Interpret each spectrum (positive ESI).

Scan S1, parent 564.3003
227.128 100.00 "C12H19O4+"
213.112 77.44 "C11H17O4+"
401.217 52.64 "C20H33O8+"
383.206 49.44 "C20H31O7+"
89.060 37.72 "C4H9O2+"
189.112 36.91 "C9H17O4+"
125.096 31.81 "C8H13O+"
175.097 29.91 "C8H15O4+"
359.170 26.76 "C17H27O8+"
373.185 25.29 "C18H29O8+"
83.085 23.80 "C6H11+"
185.081 19.62 "C9H13O4+"
529.264 18.16 "C26H41O11+ (H2O + NH3 lost)"
245.138 17.99 "C12H21O5+"
133.086 17.38 "C6H13O3+"
199.096 16.41 "C10H15O4+"
511.253 15.78 "C26H39O10+ (2 H2O + NH3 lost)"
231.122 15.32 "C11H19O5+"
97.101 15.09 "C7H13+"
111.080 12.83 "C7H11O+"
59.049 12.74 "C3H7O+"
111.044 12.50 "C6H7O2+"
387.201 11.38 "C19H31O8+"
157.086 11.31 "C8H13O3+"
143.070 10.71 "C7H11O3+"
87.044 9.12 "C4H7O2+"
55.055 8.36 "C4H7+"
129.054 8.25 "C6H9O3+"
What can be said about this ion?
Ion C26H46NO12+, likely [M+NH4]+ of C26H42O12; structure open. It comes off at 5.1 min.

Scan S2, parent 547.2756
227.128 100.00 "C12H19O4+"
213.112 76.07 "C11H17O4+"
89.060 67.77 "C4H9O2+"
383.206 49.73 "C20H31O7+"
401.217 49.12 "C20H33O8+"
189.112 39.01 "C9H17O4+"
175.096 37.79 "C8H15O4+"
125.096 35.96 "C8H13O+"
133.086 29.49 "C6H13O3+"
83.085 28.10 "C6H11+"
547.275 24.37 "C26H43O12+ (precursor)"
359.170 23.91 "C17H27O8+"
373.186 22.72 "C18H29O8+"
245.138 20.92 "C12H21O5+"
185.081 20.50 "C9H13O4+"
111.080 18.82 "C7H11O+"
59.049 18.54 "C3H7O+"
97.101 17.88 "C7H13+"
87.044 15.20 "C4H7O2+"
111.044 14.81 "C6H7O2+"
231.122 14.78 "C11H19O5+"
101.060 14.73 "C5H9O2+"
157.086 14.26 "C8H13O3+"
511.253 13.78 "C26H39O10+ (2 H2O lost)"
529.260 12.84
177.112 11.88 "C8H17O4+"
129.054 11.19 "C6H9O3+"
139.075 10.02 "C8H11O2+"
Which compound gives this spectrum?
Ion formula probably C26H43O12+. Another ion of the same compound would help confirm this. It comes off at 5.1 min.

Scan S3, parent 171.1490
171.149 100.00 "C9H19N2O+ (precursor)"
89.071 56.74 "C3H9N2O+ (C6H10 lost)"
72.044 27.81 "C3H6NO+ (C6H13N lost)"
130.050 23.00
148.977 12.82
148.018 12.49
84.044 10.47 "C4H6NO+ (C5H13N lost)"
83.085 9.92 "C6H11+ (C3H8N2O lost)"
69.070 6.30 "C5H9+"
130.008 5.03
107.085 4.87 "C8H11+ (CH8N2O lost)"
135.117 4.27
97.008 4.11
120.023 3.57
130.966 3.40
93.070 3.34 "C7H9+ (C2H10N2O lost)"
55.055 3.14 "C4H7+"
97.065 3.04 "C6H9O+ (C3H10N2 lost)"
153.091 2.93
153.127 2.90
125.096 2.80 "C8H13O+ (CH6N2 lost)"
109.101 2.60 "C8H13+ (CH6N2O lost)"
111.080 2.37 "C7H11O+ (C2H8N2 lost)"
81.070 1.97
111.044 1.91
95.086 1.86
135.080 1.66
71.049 1.66
Annotation?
Ion C9H19N2O+, likely [M+H]+ of C9H18N2O; structure open. It comes off at 5.1 min.
Possible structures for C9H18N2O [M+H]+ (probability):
0.14 3-Cyclohexyl-1,1-dimethylurea, CN(C)C(=O)NC1CCCCC1
0.86 none of these

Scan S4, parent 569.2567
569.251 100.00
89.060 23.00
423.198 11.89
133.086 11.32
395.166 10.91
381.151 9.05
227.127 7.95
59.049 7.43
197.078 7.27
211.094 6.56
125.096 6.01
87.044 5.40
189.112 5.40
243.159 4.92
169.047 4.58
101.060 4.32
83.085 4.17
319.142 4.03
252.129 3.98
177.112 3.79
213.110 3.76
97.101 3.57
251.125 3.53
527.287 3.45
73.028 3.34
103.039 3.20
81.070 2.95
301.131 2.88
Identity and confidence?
Tentative formulas, best first: C26H42NaO12+ (score 0.27, explains 92%). Losses from the precursor: C6H10O4 to 423.198. By mass alone: 133.086 C6H13O3+, 125.096 C8H13O+, 103.039 C4H7O3+, 101.060 C5H9O2+, 97.101 C7H13+, 89.060 C4H9O2+, 87.044 C4H7O2+, 83.085 C6H11+, 81.070 C6H9+, 73.028 C3H5O2+, 59.049 C3H7O+. Possible markers: 133.086 (polyethylene glycol unit), 89.060 (polyethylene glycol unit). It comes off at 5.1 min.

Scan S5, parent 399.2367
399.238 100.00 "C21H35O7+ (precursor)"
109.101 81.15 "C8H13+"
125.096 63.43 "C8H13O+"
189.112 59.57 "C9H17O4+"
67.054 52.78 "C5H7+"
97.101 51.27 "C7H13+"
227.128 33.11 "C12H19O4+"
173.117 25.83 "C9H17O3+"
83.085 23.11 "C6H11+"
107.086 18.03 "C8H11+"
81.070 17.94 "C6H9+"
55.055 15.09 "C4H7+"
95.085 11.05 "C7H11+"
171.102 8.71 "C9H15O3+"
119.086 8.43 "C9H11+"
93.070 8.25 "C7H9+"
135.080 7.07 "C9H11O+"
111.080 6.81 "C7H11O+"
89.060 6.74 "C4H9O2+"
155.107 6.54 "C9H15O2+"
137.096 6.32 "C9H13O+"
59.049 6.23 "C3H7O+"
153.091 5.62 "C9H13O2+"
79.054 5.57 "C6H7+"
85.065 5.55 "C5H9O+"
99.044 5.38 "C5H7O2+"
143.106 5.14 "C8H15O2+"
69.070 5.13 "C5H9+"
Identity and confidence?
Ion C21H35O7+, likely [M+H]+ of C21H34O7; structure open. It comes off at 5.1 min.

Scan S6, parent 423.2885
240.232 100.00 "C15H30NO+"
241.235 10.94
423.287 10.51 "C20H43N2O5S+ (precursor)"
183.174 1.78
101.060 1.26
Best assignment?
Likely CCCCCCCCCCCC(=O)NCCC[N+](C)(C)CC(O)CS(=O)(=O)[O-] or a close isomer (C20H42N2O5S, [M+H]+). It comes off at 5.1 min.
Possible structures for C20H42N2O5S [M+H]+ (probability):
0.77 CCCCCCCCCCCC(=O)NCCC[N+](C)(C)CC(O)CS(=O)(=O)[O-]
0.23 none of these

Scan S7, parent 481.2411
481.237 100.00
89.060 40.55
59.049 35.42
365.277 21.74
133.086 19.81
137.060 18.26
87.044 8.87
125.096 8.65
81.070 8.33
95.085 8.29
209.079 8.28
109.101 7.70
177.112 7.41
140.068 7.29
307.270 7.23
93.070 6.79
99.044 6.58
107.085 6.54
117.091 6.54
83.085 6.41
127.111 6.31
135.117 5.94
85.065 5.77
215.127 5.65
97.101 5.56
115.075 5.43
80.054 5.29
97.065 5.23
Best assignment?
By mass alone: 137.060 C8H9O2+, 135.117 C10H15+, 133.086 C6H13O3+, 127.111 C8H15O+, 125.096 C8H13O+, 117.091 C6H13O2+, 115.075 C6H11O2+, 109.101 C8H13+, 107.085 C8H11+, 99.044 C5H7O2+, 97.101 C7H13+, 97.065 C6H9O+, 95.085 C7H11+, 93.070 C7H9+, 89.060 C4H9O2+, 87.044 C4H7O2+, 85.065 C5H9O+, 83.085 C6H11+, 81.070 C6H9+, 59.049 C3H7O+. Possible markers: 133.086 (polyethylene glycol unit), 89.060 (polyethylene glycol unit). It comes off at 5.1 min.

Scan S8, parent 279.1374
279.138 100.00 "C19H19O2+ (precursor)"
131.049 84.86 "C9H7O+"
149.023 55.81
132.057 49.49 "C9H8O+•"
237.091 36.55 "C16H13O2+ (C3H6 lost)"
107.049 31.32 "C7H7O+"
95.085 27.61 "C7H11+"
81.070 22.77 "C6H9+"
225.091 18.30 "C15H13O2+ (C4H6 lost)"
67.054 15.09 "C5H7+"
109.101 14.97 "C8H13+"
117.070 14.06 "C9H9+"
261.185 13.51
107.086 13.48 "C8H11+"
133.065 12.46 "C9H9O+"
93.070 11.19 "C7H9+"
109.065 10.81 "C7H9O+"
57.070 10.75 "C4H9+"
121.101 9.55 "C9H13+"
211.076 9.41 "C14H11O2+ (C5H8 lost)"
135.116 8.05
119.085 7.99 "C9H11+"
123.117 7.23
199.076 7.18 "C13H11O2+ (C6H8 lost)"
71.086 7.12 "C5H11+"
147.117 7.10 "C11H15+"
145.101 7.02 "C11H13+"
151.112 6.95
Identity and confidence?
Ion formula probably C19H19O2+. It comes off at 5.1 min.

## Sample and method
Source given for the study: built environment
Mass spectrometer: Q Exactive
Sample: surface location: couch_Rarmrest; method: C18 positive ESI Q Exactive Plus; material: leather surface swab; setting: research building; extract: 50% ethanol
Title: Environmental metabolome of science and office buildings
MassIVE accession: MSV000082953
